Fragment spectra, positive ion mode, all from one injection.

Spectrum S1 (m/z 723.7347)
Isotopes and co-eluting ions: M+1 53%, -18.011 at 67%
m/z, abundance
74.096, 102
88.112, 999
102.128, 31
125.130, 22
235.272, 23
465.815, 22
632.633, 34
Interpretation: Tentative composition C46H95N2O3+. Another ion of the same compound would help confirm this. It comes off at 11.7 min. Collision energy 22.5.
Peak formulas, by exact mass: 74.096 = C4H12N+ | 88.112 = C5H14N+

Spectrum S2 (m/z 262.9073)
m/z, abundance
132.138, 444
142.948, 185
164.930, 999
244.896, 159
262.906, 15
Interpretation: Likely inorganic or metal-containing ion. It comes off at 11.7 min. Collision energy 22.5.

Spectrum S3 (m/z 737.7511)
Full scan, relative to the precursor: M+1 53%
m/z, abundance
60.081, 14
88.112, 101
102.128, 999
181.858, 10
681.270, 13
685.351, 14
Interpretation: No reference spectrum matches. Formula candidates: C47H97N2O3+ (81% of fragment height). The first would be C47H96N2O3 as [M+H]+. Assuming C47H97N2O3+: assigned ions: 102.128 C6H16N+, 88.112 C5H14N+. It comes off at 11.8 min. Collision energy 22.5.

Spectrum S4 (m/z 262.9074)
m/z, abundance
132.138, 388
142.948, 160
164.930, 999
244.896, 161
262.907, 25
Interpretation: Likely inorganic or metal-containing ion. It comes off at 11.3 min. Collision energy 22.5.

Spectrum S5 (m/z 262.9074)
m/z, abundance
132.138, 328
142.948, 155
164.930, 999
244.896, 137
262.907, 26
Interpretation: Likely inorganic or metal-containing ion. It comes off at 11.9 min. Collision energy 22.5.

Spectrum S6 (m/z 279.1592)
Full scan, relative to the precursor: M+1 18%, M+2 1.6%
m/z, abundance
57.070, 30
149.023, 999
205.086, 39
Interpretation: C16H23O4+; most likely C16H22O4 as [M+H]+. No structure assigned. Likely class: Benzene and substituted derivatives. It comes off at 11.5 min. Collision energy 22.5.
Chance of each structure for C16H22O4 [M+H]+: Dibutyl phthalate, CCCCOC(=O)c1ccccc1C(=O)OCCCC 0.44 | Diisobutyl phthalate, CC(C)COC(=O)c1ccccc1C(=O)OCC(C)C 0.07 | Butyl isobutyl phthalate, CCCCOC(=O)c1ccccc1C(=O)OCC(C)C 0.06 | Octyl hydrogen phthalate, CCCCCCCCOC(=O)c1ccccc1C(=O)O 0.05 | not listed 0.38
Peak formulas, by exact mass: 149.023 = C8H5O3+ (C8H18O lost)

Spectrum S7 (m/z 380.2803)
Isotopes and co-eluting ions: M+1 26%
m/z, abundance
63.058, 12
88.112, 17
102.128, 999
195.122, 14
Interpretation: Tentative composition C22H38NO4+. It comes off at 11.8 min. Collision energy 22.5.
Peak formulas, by exact mass: 102.128 = C6H16N+

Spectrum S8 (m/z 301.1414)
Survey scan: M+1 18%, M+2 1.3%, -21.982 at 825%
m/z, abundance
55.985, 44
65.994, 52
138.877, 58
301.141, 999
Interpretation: Tentative composition C16H22NaO4+. It comes off at 11.8 min. Collision energy 22.5.

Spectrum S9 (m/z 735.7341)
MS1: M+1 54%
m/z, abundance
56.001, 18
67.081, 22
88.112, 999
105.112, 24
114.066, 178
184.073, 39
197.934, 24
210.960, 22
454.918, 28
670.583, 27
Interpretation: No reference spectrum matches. Formula candidates: C47H95N2O3+ (42% of fragment height). Fragments with one fitting formula: 88.112 C5H14N+. It comes off at 11.5 min. Collision energy 22.5.

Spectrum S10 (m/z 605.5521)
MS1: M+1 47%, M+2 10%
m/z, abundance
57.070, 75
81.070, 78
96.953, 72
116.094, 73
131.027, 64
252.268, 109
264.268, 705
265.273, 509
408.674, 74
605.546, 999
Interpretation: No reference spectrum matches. No confident formula. Fragments with one fitting formula: 81.070 C6H9+, 57.070 C4H9+. It comes off at 11.3 min. Collision energy 22.5.

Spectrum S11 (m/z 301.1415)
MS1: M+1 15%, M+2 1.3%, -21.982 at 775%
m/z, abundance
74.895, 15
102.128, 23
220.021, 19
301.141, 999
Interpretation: Ion formula C16H22NaO4+; adduct and structure open. Another ion of the same compound would help confirm this. It comes off at 11.6 min. Collision energy 22.5.

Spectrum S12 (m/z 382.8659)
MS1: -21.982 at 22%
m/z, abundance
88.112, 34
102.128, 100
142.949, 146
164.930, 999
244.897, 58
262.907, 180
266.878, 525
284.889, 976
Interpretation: Likely inorganic or metal-containing ion. It comes off at 11.5 min. Collision energy 22.5.

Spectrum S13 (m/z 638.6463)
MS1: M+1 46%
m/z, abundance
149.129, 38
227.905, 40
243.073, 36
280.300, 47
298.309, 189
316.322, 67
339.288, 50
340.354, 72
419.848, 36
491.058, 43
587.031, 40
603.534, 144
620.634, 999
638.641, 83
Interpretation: Likely the lipid Cer 41:0;O2 (C41H83NO3, [M+H]+). It comes off at 11.9 min. Collision energy 22.5.
Peak formulas, by exact mass: 280.300 = C19H38N+ | 298.309 = C19H40NO+ | 316.322 = C19H42NO2+ | 339.288 = C21H39O3+ | 620.634 = C41H82NO2+ (H2O lost) | 638.641 = C41H84NO3+ (precursor)

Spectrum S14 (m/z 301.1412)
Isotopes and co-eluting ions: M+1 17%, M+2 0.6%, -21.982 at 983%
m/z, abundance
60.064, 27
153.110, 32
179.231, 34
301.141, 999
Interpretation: Tentative composition C16H22NaO4+. It comes off at 11.4 min. Collision energy 22.5.

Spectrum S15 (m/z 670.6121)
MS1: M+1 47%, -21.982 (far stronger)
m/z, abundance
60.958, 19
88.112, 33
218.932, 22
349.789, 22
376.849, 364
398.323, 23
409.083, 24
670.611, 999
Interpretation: Ion formula C42H81NNaO3+; adduct and structure open. Another ion of the same compound would help confirm this. It comes off at 11.5 min. Collision energy 22.5.

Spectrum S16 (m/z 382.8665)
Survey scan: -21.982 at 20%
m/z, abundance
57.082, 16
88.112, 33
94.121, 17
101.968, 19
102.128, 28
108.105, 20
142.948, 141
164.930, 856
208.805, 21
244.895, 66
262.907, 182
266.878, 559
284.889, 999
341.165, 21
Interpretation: Likely inorganic or metal-containing ion. It comes off at 11.3 min. Collision energy 22.5.

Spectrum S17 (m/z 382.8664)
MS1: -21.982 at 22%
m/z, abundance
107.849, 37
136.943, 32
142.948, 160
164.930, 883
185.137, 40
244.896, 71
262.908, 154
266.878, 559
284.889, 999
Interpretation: Likely inorganic or metal-containing ion. It comes off at 11.9 min. Collision energy 22.5.

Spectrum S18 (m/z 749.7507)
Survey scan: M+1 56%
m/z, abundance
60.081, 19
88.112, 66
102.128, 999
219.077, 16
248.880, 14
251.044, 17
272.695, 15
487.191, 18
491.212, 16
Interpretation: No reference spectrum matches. Formula candidates: C48H97N2O3+ (77% of fragment height). The first would be C48H96N2O3 as [M+H]+. Assuming C48H97N2O3+: main product ions: 102.128 C6H16N+, 88.112 C5H14N+. It comes off at 11.5 min. Collision energy 22.5.

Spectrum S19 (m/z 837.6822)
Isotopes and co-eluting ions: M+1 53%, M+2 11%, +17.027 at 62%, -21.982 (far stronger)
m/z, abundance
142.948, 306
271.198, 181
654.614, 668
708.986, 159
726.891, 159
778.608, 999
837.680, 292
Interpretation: C47H95N2NaO6P+; most likely C47H95N2O6P as [M+Na]+. No structure assigned. Likely class: Sphingolipids. It comes off at 11.3 min. Collision energy 22.5.
Peak formulas, by exact mass: 271.198 = C12H28N2NaO3+ | 778.608 = C44H86NNaO6P+ (C3H9N lost) | 837.680 = C47H95N2NaO6P+ (precursor)

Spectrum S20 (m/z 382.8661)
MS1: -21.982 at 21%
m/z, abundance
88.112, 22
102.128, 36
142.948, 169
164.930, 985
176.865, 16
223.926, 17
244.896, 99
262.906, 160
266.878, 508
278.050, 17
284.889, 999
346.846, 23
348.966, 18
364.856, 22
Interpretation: Likely inorganic or metal-containing ion. It comes off at 11.7 min. Collision energy 22.5.

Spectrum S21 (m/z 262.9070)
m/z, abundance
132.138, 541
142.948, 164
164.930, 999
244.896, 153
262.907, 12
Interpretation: Likely inorganic or metal-containing ion. It comes off at 11.5 min. Collision energy 22.5.

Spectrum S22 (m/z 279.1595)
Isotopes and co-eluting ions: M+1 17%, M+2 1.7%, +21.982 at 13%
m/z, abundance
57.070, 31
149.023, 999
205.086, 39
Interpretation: C16H23O4+; most likely C16H22O4 as [M+H]+. No structure assigned. Likely class: Benzene and substituted derivatives. It comes off at 11.4 min. Collision energy 22.5.
Chance of each structure for C16H22O4 [M+H]+: Dibutyl phthalate, CCCCOC(=O)c1ccccc1C(=O)OCCCC 0.44 | Diisobutyl phthalate, CC(C)COC(=O)c1ccccc1C(=O)OCC(C)C 0.07 | Butyl isobutyl phthalate, CCCCOC(=O)c1ccccc1C(=O)OCC(C)C 0.06 | Octyl hydrogen phthalate, CCCCCCCCOC(=O)c1ccccc1C(=O)O 0.04 | not listed 0.39
Peak formulas, by exact mass: 149.023 = C8H5O3+ (C8H18O lost)

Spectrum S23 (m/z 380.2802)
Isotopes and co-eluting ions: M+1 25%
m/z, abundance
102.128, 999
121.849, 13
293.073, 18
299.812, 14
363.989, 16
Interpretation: Tentative composition C22H38NO4+. It comes off at 11.5 min. Collision energy 22.5.
Peak formulas, by exact mass: 102.128 = C6H16N+

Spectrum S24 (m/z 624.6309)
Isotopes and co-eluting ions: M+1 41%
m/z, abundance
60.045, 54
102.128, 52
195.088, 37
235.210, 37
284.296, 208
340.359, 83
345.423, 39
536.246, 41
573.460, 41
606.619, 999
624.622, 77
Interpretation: Likely the lipid Cer 40:0;O2 (C40H81NO3, [M+H]+). It comes off at 11.6 min. Collision energy 22.5.
Peak formulas, by exact mass: 60.045 = C2H6NO+ | 102.128 = C6H16N+ | 284.296 = C18H38NO+ | 340.359 = C22H46NO+ | 606.619 = C40H80NO2+ (H2O lost) | 624.622 = C40H82NO3+ (precursor)

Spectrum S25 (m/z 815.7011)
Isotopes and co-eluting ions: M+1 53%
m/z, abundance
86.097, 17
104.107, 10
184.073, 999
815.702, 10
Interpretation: Likely the lipid SM 42:1;O2 (C47H95N2O6P, [M+H]+). It comes off at 11.3 min. Collision energy 22.5.
Peak formulas, by exact mass: 184.073 = C5H15NO4P+ | 815.702 = C47H96N2O6P+ (precursor)

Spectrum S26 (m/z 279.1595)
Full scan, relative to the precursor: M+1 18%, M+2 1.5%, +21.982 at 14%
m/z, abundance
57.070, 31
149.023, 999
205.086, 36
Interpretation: C16H23O4+; most likely C16H22O4 as [M+H]+. No structure assigned. Likely class: Benzene and substituted derivatives. It comes off at 11.8 min. Collision energy 22.5.
Chance of each structure for C16H22O4 [M+H]+: Dibutyl phthalate, CCCCOC(=O)c1ccccc1C(=O)OCCCC 0.44 | Diisobutyl phthalate, CC(C)COC(=O)c1ccccc1C(=O)OCC(C)C 0.08 | Butyl isobutyl phthalate, CCCCOC(=O)c1ccccc1C(=O)OCC(C)C 0.06 | Octyl hydrogen phthalate, CCCCCCCCOC(=O)c1ccccc1C(=O)O 0.04 | not listed 0.38
Peak formulas, by exact mass: 149.023 = C8H5O3+ (C8H18O lost)

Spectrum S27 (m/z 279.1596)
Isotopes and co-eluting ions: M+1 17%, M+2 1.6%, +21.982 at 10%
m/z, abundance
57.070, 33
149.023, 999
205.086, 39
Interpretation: C16H23O4+; most likely C16H22O4 as [M+H]+. No structure assigned. Likely class: Benzene and substituted derivatives. It comes off at 11.9 min. Collision energy 22.5.
Chance of each structure for C16H22O4 [M+H]+: Dibutyl phthalate, CCCCOC(=O)c1ccccc1C(=O)OCCCC 0.44 | Diisobutyl phthalate, CC(C)COC(=O)c1ccccc1C(=O)OCC(C)C 0.06 | Butyl isobutyl phthalate, CCCCOC(=O)c1ccccc1C(=O)OCC(C)C 0.06 | Octyl hydrogen phthalate, CCCCCCCCOC(=O)c1ccccc1C(=O)O 0.04 | not listed 0.40
Peak formulas, by exact mass: 149.023 = C8H5O3+ (C8H18O lost)

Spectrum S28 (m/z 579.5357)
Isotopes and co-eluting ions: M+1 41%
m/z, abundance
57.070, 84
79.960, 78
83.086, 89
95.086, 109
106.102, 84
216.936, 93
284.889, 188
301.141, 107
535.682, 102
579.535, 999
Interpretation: Ion formula C37H71O4+; adduct and structure open. A better scan would help confirm this. It comes off at 11.3 min. Collision energy 22.5.

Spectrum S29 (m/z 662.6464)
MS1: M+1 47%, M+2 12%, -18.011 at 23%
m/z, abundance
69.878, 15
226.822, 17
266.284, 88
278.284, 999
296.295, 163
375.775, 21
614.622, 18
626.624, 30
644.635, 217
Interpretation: A weak lead: Cer 43:2;O2, C43H83NO3, [M+H]+. It comes off at 11.6 min. Collision energy 22.5.
Peak formulas, by exact mass: 266.284 = C18H36N+ | 278.284 = C19H36N+ | 296.295 = C19H38NO+ | 644.635 = C43H82NO2+ (H2O lost)

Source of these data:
Source: Homo sapiens
Instrument: Thermo Q Exactive Orbitrap
Sample metadata: strain: HepG2; material: HepG2 cells; treatment: desaturase inhibitor; time: 24 h; method: Reversed phase; Acquity CSH C18 (100 x 2.1mm, 1.7um)
Title: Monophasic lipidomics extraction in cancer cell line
